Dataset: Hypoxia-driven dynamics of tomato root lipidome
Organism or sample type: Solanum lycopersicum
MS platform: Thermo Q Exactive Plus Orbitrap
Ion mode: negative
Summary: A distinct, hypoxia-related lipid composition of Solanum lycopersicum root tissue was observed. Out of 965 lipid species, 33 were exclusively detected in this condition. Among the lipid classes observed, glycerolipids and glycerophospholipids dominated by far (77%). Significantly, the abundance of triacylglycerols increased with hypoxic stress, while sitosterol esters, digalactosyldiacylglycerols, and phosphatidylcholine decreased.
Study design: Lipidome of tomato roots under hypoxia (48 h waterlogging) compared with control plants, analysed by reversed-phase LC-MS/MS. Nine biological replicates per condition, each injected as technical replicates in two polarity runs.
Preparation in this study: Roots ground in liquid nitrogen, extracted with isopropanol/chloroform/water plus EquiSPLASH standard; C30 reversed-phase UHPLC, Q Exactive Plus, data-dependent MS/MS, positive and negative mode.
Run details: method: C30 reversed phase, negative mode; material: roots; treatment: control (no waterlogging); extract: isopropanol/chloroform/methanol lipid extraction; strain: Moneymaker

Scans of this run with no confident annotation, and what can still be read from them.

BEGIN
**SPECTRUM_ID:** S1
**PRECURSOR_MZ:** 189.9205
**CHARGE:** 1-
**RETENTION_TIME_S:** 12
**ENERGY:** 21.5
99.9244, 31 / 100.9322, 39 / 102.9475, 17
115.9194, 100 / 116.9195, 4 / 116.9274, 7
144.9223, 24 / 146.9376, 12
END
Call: Likely inorganic or metal-containing ion. (p = 0.80)

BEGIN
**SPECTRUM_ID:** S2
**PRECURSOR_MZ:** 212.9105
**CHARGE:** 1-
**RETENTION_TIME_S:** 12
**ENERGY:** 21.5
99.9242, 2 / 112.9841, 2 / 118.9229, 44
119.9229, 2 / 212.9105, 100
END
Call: Likely inorganic or metal-containing ion. (p = 0.80)

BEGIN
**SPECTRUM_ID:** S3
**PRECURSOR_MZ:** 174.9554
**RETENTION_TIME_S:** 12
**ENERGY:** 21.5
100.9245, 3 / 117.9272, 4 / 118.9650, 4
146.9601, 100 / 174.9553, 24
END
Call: Likely inorganic or metal-containing ion. (p = 0.80)

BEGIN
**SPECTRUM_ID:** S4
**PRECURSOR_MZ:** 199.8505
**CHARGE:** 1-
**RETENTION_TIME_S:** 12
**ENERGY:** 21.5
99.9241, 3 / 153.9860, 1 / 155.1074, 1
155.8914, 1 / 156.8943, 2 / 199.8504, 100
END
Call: Likely inorganic or metal-containing ion. (p = 0.80)

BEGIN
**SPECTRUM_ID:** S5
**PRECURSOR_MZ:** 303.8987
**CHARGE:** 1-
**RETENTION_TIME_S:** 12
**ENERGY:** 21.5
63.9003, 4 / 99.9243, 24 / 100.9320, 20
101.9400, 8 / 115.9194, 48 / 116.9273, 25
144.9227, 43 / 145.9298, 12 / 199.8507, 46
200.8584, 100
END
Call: Likely inorganic or metal-containing ion. (p = 0.80)

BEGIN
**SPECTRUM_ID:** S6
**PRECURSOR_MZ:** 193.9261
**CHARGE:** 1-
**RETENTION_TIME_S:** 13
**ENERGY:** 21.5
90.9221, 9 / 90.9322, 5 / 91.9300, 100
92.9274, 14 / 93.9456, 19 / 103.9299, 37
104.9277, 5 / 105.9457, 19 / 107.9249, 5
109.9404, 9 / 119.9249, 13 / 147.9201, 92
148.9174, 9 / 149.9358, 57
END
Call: Likely inorganic or metal-containing ion. (p = 0.80)

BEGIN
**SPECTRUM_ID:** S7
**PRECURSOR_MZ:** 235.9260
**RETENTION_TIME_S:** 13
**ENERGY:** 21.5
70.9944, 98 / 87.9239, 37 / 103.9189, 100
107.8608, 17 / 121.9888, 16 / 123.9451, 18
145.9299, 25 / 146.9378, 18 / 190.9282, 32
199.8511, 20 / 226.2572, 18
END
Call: Likely inorganic or metal-containing ion. (p = 0.80)

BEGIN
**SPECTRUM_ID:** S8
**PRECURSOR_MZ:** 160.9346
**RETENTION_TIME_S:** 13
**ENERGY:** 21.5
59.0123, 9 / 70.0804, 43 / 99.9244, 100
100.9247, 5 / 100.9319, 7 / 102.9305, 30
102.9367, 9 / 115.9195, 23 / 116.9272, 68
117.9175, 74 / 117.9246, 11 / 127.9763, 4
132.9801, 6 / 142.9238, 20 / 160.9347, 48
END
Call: Likely inorganic or metal-containing ion. (p = 0.80) The spectrum may be mixed.

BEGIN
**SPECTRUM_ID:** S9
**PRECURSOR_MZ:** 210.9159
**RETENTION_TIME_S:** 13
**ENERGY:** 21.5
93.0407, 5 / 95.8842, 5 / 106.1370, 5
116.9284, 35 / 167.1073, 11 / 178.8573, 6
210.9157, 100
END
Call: Likely inorganic or metal-containing ion. (p = 0.80)

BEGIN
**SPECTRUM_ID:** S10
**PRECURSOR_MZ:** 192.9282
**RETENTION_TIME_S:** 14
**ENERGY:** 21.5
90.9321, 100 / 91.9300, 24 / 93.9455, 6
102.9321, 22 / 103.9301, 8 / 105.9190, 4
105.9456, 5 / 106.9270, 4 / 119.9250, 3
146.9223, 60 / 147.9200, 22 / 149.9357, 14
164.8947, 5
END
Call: Likely inorganic or metal-containing ion. (p = 0.80)

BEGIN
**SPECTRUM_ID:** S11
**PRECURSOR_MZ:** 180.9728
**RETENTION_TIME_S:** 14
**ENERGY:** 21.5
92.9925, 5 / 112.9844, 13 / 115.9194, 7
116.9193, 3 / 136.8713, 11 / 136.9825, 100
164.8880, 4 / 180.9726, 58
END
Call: Likely inorganic or metal-containing ion. (p = 0.80)

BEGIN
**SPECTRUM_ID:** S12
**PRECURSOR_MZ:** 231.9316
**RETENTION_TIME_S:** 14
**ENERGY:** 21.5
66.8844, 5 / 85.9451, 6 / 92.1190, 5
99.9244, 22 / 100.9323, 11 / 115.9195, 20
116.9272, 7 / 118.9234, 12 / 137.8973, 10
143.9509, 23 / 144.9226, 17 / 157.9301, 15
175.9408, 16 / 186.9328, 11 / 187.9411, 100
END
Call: Likely inorganic or metal-containing ion. (p = 0.80)

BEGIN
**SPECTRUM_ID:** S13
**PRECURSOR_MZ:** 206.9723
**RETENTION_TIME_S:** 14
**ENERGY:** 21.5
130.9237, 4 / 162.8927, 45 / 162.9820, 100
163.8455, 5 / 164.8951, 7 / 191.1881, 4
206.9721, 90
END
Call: Likely inorganic or metal-containing ion. (p = 0.80)

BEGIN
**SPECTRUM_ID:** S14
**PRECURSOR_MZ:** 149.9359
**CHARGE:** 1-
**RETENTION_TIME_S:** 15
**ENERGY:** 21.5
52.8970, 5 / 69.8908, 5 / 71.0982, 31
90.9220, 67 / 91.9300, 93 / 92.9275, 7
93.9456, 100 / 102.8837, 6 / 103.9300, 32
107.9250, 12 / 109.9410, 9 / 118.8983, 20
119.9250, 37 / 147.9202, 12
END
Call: Likely inorganic or metal-containing ion. (p = 0.80)

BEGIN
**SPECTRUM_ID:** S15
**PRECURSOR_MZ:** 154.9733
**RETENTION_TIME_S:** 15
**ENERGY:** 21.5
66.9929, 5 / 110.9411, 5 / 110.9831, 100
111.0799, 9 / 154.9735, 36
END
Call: Likely inorganic or metal-containing ion. (p = 0.80)

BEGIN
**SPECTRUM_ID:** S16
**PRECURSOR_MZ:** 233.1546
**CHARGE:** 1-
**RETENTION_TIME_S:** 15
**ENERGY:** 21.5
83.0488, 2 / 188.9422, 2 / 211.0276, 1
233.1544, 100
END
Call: Likely inorganic or metal-containing ion. This scan alone may not settle the call. (p = 0.78)

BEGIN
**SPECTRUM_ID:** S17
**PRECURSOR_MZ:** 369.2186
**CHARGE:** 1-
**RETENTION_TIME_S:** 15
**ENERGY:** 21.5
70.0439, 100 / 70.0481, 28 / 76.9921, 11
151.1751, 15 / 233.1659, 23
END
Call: Best ion formula, uncertain: C22H29N2O3-. This scan alone may not settle the call.

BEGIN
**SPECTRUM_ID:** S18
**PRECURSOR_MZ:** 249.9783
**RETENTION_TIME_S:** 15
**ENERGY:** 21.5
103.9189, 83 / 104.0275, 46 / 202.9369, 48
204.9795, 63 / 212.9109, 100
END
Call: Likely inorganic or metal-containing ion. (p = 0.65)

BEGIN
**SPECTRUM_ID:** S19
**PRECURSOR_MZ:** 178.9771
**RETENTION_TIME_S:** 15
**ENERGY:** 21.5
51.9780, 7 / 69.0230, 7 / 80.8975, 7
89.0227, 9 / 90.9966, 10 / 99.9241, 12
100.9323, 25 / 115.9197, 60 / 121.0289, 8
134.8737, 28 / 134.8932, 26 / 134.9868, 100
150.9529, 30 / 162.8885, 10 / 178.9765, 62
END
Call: Likely inorganic or metal-containing ion. (p = 0.80)
